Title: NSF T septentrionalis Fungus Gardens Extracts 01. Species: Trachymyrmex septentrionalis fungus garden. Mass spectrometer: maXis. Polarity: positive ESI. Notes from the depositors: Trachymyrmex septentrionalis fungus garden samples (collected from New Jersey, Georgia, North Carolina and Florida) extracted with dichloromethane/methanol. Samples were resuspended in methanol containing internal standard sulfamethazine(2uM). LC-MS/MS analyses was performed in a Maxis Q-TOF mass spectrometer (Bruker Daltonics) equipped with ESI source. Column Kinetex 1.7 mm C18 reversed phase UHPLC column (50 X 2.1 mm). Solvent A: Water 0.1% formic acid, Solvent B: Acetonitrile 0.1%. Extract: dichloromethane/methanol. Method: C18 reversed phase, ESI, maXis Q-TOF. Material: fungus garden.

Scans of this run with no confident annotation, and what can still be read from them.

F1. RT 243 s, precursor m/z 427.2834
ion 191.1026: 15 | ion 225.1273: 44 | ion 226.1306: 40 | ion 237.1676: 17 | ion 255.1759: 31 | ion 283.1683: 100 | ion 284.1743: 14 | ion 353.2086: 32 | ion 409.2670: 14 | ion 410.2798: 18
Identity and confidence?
The ion is C27H39O4+.

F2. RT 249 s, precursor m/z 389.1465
ion 201.1246: 8 | ion 229.1259: 11 | ion 237.0743: 10 | ion 247.1361: 10 "C18H17N+•" | ion 313.0983: 14 | ion 327.1092: 100 "C19H16N2NaO2+ loss of C2H6O2" | ion 328.1201: 28 | ion 330.1313: 17 | ion 341.1251: 26 "C20H18N2NaO2+ loss of CH4O2" | ion 358.1287: 49 "C20H19N2NaO3+•"
What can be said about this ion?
Likely formula C21H22N2O4 ([M+Na]+, ion C21H22N2NaO4+). Another ion of the same compound would help confirm this.

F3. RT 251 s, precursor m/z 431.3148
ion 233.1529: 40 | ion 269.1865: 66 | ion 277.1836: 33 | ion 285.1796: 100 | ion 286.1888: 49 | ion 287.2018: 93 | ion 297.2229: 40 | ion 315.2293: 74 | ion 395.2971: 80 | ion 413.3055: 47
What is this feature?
The ion is C27H43O4+. Much of the strong signal is not assigned to this ion.

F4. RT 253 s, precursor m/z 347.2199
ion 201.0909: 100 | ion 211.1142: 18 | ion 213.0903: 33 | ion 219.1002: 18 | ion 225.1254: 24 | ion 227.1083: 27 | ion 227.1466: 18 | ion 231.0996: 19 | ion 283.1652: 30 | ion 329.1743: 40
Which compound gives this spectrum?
Best ion formula, uncertain: C21H31O4+. The call may need more than this one scan. Much of the strong signal is not assigned to this ion.

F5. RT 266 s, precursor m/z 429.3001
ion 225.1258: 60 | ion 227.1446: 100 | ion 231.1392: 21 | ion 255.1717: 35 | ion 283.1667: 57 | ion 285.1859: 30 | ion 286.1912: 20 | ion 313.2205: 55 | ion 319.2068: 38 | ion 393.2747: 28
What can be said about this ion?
Best ion formula, uncertain: C27H41O4+.

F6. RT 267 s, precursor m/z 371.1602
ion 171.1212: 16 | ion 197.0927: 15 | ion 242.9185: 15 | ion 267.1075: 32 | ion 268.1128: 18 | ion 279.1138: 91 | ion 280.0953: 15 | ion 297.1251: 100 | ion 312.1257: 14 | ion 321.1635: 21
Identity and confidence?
Best ion formula, uncertain: C20H23N2O5+.

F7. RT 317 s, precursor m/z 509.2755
ion 186.1322: 23 | ion 203.1426: 20 "C14H19O+" | ion 215.1780: 16 | ion 219.1472: 100 | ion 221.1259: 18 | ion 226.1711: 17 "C17H22+•" | ion 235.1416: 59 | ion 283.1452: 39 "C17H19N2O2+" | ion 284.1411: 22 "C18H20O3+•" | ion 311.1340: 39 "C13H19N4O5+"
What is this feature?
Best ion formula, uncertain: C28H37N4O5+.

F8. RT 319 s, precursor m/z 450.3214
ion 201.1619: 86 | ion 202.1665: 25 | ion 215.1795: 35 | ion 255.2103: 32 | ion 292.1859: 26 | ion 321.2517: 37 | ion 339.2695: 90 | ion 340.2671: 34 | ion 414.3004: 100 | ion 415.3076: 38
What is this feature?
Tentatively glycodeoxycholic acid, CC(CCC(=O)NCC(=O)O)C1CCC2C3CCC4CC(O)CCC4(C)C3CC(O)C12C (C26H43NO5, [M+H]+).

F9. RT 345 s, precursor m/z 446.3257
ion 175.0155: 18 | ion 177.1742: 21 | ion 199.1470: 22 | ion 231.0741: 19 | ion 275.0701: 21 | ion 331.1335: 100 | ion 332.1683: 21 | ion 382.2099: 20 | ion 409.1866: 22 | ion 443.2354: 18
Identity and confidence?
Best ion formula, uncertain: C27H44NO4+. Much of the strong signal is not assigned to this ion.

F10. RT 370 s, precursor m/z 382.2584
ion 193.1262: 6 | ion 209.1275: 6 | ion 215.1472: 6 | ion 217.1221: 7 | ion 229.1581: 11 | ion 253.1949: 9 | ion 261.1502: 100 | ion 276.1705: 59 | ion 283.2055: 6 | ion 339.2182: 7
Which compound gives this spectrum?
Best ion formula, uncertain: C21H36NO5+. Much of the strong signal is not assigned to this ion.

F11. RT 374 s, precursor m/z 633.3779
ion 201.1620: 10 | ion 269.1853: 12 | ion 273.1894: 11 | ion 329.2102: 11 "C21H29O3+" | ion 405.3151: 19 "C29H41O+" | ion 406.3102: 12 | ion 423.3235: 27 "C29H43O2+" | ion 424.3264: 13 | ion 469.3306: 100 "C30H45O4+" | ion 470.3336: 49
What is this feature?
Best ion formula, uncertain: C39H53O7+. A better scan would help confirm this.

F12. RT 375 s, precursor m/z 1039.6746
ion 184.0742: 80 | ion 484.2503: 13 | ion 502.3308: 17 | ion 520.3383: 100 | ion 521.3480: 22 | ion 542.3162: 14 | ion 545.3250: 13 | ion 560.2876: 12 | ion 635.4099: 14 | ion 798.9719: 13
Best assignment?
Best ion formula, uncertain: C52H101N2O14P2+. Another ion of the same compound would help confirm this. Much of the strong signal is not assigned to this ion.

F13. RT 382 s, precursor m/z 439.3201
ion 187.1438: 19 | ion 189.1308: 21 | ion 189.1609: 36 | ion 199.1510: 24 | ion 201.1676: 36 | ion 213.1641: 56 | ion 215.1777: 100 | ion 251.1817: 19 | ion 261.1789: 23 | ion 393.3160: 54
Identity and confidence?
Best ion formula, uncertain: C29H43O3+. Much of the strong signal is not assigned to this ion.

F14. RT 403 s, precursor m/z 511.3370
ion 184.0674: 12 | ion 195.1261: 11 | ion 327.2867: 10 | ion 471.3484: 32 "C30H47O4+ loss of HNaO" | ion 472.3583: 19 | ion 491.3125: 12 | ion 493.3272: 100 "C30H46NaO4+ loss of H2O" | ion 494.3264: 21 | ion 509.3085: 26 | ion 511.3374: 30 "precursor"
Best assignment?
Best ion formula, uncertain: C30H48NaO5+. A better scan would help confirm this.

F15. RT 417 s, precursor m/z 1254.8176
ion 275.2025: 4 | ion 287.1945: 2 | ion 391.3317: 3 | ion 437.3430: 16 "C30H45O2+" | ion 438.3407: 3 | ion 455.3509: 100 "C30H47O3+" | ion 456.3546: 38 | ion 457.3647: 6 | ion 477.3346: 14 "C32H45O3+" | ion 641.3831: 19
Which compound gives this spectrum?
Best ion formula, uncertain: C78H112NO12+. Another ion of the same compound would help confirm this.
